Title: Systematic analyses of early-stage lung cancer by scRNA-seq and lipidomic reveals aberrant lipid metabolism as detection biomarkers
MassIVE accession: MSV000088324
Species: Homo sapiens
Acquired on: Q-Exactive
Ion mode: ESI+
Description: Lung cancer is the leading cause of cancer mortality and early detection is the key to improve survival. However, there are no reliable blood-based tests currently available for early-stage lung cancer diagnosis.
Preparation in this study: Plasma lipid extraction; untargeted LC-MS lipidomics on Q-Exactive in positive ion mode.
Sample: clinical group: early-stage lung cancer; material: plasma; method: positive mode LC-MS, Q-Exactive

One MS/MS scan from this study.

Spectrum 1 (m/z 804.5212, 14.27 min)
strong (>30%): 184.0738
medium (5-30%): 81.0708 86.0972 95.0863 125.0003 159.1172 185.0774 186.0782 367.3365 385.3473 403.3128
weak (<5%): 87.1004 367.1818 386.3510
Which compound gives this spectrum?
By mass alone: 159.1172 C12H15+, 95.0863 C7H11+, 86.0972 C5H12N+, 81.0708 C6H9+.
